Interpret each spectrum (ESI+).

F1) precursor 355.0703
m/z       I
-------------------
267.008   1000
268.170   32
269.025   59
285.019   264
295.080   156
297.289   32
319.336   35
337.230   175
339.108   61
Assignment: Likely siloxane background ion. A better scan would help confirm this. Confidence 0.93. Elutes at 516 s.

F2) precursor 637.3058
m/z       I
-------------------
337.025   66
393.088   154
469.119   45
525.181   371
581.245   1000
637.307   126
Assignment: Precursor loses C4H8 to 581.245. Best ion formula, uncertain: C33H51O8P2+. This ion alone may not settle the call. Confidence 0.56. Elutes at 473 s.

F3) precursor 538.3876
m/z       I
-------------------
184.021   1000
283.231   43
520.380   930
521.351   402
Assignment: Precursor loses H2O to 520.380. The ion is C27H57NO7P+. A better scan would help confirm this. Elutes at 577 s.

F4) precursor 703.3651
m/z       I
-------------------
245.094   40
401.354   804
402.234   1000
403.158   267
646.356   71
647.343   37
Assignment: Best ion formula, uncertain: C35H59O10P2+. What was isolated is the M+2 isotope of that ion. Confidence 0.65. Elutes at 511 s.

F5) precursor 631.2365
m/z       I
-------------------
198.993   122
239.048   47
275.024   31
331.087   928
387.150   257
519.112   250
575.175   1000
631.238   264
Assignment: Precursor loses C4H8 to 575.175. Candidate ion formulas, none certain: C25H44O16P+, score 0.22. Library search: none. Elutes at 561 s.

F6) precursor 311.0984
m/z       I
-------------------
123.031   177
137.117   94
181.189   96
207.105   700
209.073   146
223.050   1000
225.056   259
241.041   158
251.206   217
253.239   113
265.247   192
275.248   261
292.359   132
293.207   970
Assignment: Likely siloxane background ion. A better scan would help confirm this. Confidence 0.93. Elutes at 500 s.

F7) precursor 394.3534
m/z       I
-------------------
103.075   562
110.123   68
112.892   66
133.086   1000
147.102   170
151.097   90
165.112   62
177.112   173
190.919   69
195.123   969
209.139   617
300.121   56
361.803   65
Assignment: Likely formula C21H44O5 ([M+NH4]+, ion C21H48NO5+). Confidence 0.77. Elutes at 484 s.
Candidates for C21H44O5 [M+NH4]+, with the chance of each: 44% 2-[2-[2-(2-tridecoxyethoxy)ethoxy]ethoxy]ethanol, CCCCCCCCCCCCCOCCOCCOCCOCCO | 56% other

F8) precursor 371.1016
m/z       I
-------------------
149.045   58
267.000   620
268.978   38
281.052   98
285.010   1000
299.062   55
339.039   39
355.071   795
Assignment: Likely siloxane background ion. A better scan would help confirm this. Confidence 0.93. Elutes at 515 s.

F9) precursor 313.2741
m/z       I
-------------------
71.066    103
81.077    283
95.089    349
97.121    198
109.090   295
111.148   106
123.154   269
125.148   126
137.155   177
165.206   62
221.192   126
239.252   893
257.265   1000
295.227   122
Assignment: Best ion formula, uncertain: C19H37O3+. A better scan would help confirm this. Elutes at 574 s.

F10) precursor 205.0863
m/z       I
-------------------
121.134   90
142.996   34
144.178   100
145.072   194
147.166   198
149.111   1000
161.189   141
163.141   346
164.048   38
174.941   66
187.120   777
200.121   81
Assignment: Best ion formula, uncertain: C12H13O3+. A better scan would help confirm this. Some main peaks are unassigned, so the spectrum may be mixed. Elutes at 578 s.

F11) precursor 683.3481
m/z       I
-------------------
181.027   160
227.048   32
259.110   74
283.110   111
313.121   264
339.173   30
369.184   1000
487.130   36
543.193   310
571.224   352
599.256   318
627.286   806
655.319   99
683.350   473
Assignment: Precursor loses C4H8 to 627.286. Best ion formula, uncertain: C35H57O9P2+. This ion alone may not settle the call. Confidence 0.73. Elutes at 509 s.

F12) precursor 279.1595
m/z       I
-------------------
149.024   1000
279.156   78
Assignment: Tentatively Dibutyl phthalate, CCCCOC(=O)c1ccccc1C(=O)OCCCC or a related isomer (C16H22O4, [M+H]+). Likely class: Benzene and substituted derivatives. Confidence 0.51. Elutes at 562 s.
Candidates for C16H22O4 [M+H]+, with the chance of each: 51% Dibutyl phthalate, CCCCOC(=O)c1ccccc1C(=O)OCCCC | 7% Diisobutyl phthalate, CC(C)COC(=O)c1ccccc1C(=O)OCC(C)C | 5% MEHP, CCCCC(CC)COC(=O)c1ccccc1C(=O)O | 37% other

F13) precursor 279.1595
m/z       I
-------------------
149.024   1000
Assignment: Tentatively Dibutyl phthalate, CCCCOC(=O)c1ccccc1C(=O)OCCCC or a related isomer (C16H22O4, [M+H]+). Likely class: Benzene and substituted derivatives. Confidence 0.51. Elutes at 463 s.
Candidates for C16H22O4 [M+H]+, with the chance of each: 51% Dibutyl phthalate, CCCCOC(=O)c1ccccc1C(=O)OCCCC | 7% Diisobutyl phthalate, CC(C)COC(=O)c1ccccc1C(=O)OCC(C)C | 5% MEHP, CCCCC(CC)COC(=O)c1ccccc1C(=O)O | 37% other

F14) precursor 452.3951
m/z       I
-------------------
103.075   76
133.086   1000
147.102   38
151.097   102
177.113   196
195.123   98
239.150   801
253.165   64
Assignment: Assigned ions: 239.150 C10H23O6+, 195.123 C8H19O5+, 151.097 C6H15O4+, 103.075 C5H11O2+. Likely formula C24H50O6 ([M+NH4]+, ion C24H54NO6+). Likely class: Organooxygen compounds. Confidence 0.75. Elutes at 515 s.
Candidates for C24H50O6 [M+NH4]+, with the chance of each: 30% CCCCCCCCCCCCCCOCCOCCOCCOCCOCCO | 5% CCCCCCCCCCCCC(C)OCCOCCOCCOCCOCCO (in silico) | 65% other

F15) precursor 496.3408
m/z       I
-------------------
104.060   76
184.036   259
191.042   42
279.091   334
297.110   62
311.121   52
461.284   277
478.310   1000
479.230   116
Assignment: The ion is C24H51NO7P+. Likely class: Glycerophospholipids. A better scan would help confirm this. Confidence 0.97. Elutes at 448 s.

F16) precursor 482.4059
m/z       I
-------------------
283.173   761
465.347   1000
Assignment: The ion is C25H56NO7+. A better scan would help confirm this. Some main peaks are unassigned, so the spectrum may be mixed. Elutes at 460 s.

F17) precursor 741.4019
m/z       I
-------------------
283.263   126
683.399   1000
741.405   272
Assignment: Candidate ion formulas, none certain: C45H57O9+, score 0.08. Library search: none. Elutes at 511 s.

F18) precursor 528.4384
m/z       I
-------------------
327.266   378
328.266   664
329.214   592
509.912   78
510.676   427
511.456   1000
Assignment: Best ion formula, uncertain: C27H60NO8+. What was isolated is the M+2 isotope of that ion. Elutes at 458 s.

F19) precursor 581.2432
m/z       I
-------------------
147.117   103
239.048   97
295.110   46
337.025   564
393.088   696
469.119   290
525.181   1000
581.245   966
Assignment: Precursor loses C4H8 to 525.181. Candidate ion formulas, none certain: C25H41O15+, score 0.53. The first would be C25H40O15 as [M+H]+. If C25H41O15+: fragments: 525.181 C21H33O15+, 393.088 C11H21O15+, 337.025 C7H13O15+. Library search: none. Elutes at 477 s.

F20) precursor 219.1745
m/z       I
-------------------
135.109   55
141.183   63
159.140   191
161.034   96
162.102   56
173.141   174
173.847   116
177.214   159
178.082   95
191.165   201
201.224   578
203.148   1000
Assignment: Best ion formula, uncertain: C15H23O+. A better scan would help confirm this. Elutes at 548 s.

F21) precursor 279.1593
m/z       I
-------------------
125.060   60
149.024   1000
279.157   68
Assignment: Peaks explained: 149.024 C8H5O3+, 125.060 C7H9O2+. Tentatively Dibutyl phthalate, CCCCOC(=O)c1ccccc1C(=O)OCCCC or a related isomer (C16H22O4, [M+H]+). Likely class: Benzene and substituted derivatives. Confidence 0.51. Elutes at 502 s.
Candidates for C16H22O4 [M+H]+, with the chance of each: 51% Dibutyl phthalate, CCCCOC(=O)c1ccccc1C(=O)OCCCC | 7% Diisobutyl phthalate, CC(C)COC(=O)c1ccccc1C(=O)OCC(C)C | 5% MEHP, CCCCC(CC)COC(=O)c1ccccc1C(=O)O | 37% other

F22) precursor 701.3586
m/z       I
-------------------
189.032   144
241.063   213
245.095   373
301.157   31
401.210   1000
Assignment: Best ion formula, uncertain: C35H59O10P2+. Confidence 0.75. Elutes at 512 s.

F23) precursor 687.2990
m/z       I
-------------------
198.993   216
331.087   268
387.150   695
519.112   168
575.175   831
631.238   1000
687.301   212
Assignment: Precursor loses C4H8 to 631.238. Candidate ion formulas, none certain: C29H52O16P+, score 0.19. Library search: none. Elutes at 555 s.

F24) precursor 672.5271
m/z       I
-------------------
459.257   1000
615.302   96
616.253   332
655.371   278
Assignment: The ion is C34H74NO11+. A better scan would help confirm this. Some main peaks are unassigned, so the spectrum may be mixed. Elutes at 484 s.

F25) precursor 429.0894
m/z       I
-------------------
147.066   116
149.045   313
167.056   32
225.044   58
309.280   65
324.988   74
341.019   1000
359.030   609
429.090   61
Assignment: Likely siloxane background ion. Confidence 0.95. Elutes at 563 s.

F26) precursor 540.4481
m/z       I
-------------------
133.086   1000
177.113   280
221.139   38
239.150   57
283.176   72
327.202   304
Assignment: Tentatively CCCCCCCCCCCCCCOCCOCCOCCOCCOCCOCCOCCO or a related isomer (C28H58O8, [M+NH4]+). Likely class: Organooxygen compounds. Confidence 0.51. Elutes at 493 s.
Candidates for C28H58O8 [M+NH4]+, with the chance of each: 51% CCCCCCCCCCCCCCOCCOCCOCCOCCOCCOCCOCCO | 3% CCCCCCCCCCCCC(C)OCCOCCOCCOCCOCCOCCOCCO (in silico) | 46% other

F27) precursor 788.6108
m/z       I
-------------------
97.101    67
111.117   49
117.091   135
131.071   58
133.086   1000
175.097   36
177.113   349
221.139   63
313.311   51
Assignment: Assigned ions: 177.113 C8H17O4+, 133.086 C6H13O3+, 117.091 C6H13O2+. Tentatively CCCCCCCCCCCCCCCCOCCOCCOCCOCCOCCOCCOCCOCCOCCOCCOCCOCCO or a related isomer (C40H82O13, [M+NH4]+). Likely class: Organooxygen compounds. Confidence 0.58. Elutes at 575 s.
Candidates for C40H82O13 [M+NH4]+, with the chance of each: 58% CCCCCCCCCCCCCCCCOCCOCCOCCOCCOCCOCCOCCOCCOCCOCCOCCOCCO | 4% CCCCCCCCC(CCCCCC)COCCOCCOCCOCCOCCOCCOCCOCCOCCOCCOCCOCCO | 38% other

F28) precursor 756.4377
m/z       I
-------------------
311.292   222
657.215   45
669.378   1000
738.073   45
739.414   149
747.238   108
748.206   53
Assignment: Precursor loses NH3 to 739.414. Candidate ion formulas, none certain: C35H66NO16+, score 0.23; C48H58N3O5+, score 0.21; C41H62N3O10+, score 0.14. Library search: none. Elutes at 495 s.

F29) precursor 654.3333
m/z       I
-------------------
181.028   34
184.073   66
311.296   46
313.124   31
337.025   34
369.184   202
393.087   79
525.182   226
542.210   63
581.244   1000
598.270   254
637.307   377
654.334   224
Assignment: Precursor loses NH3 to 637.307, C4H8 to 598.270. Best ion formula, uncertain: C33H54NO8P2+. Confidence 0.58. Elutes at 465 s.

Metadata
Species: Homo sapiens
Instrument: LTQ Velos ETD
Preparation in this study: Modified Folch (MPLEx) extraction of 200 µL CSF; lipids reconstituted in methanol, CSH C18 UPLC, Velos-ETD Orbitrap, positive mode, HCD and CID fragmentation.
Method: lipidomics LC-MS/MS positive mode
Clinical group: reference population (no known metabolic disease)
Material: cerebrospinal fluid
Study: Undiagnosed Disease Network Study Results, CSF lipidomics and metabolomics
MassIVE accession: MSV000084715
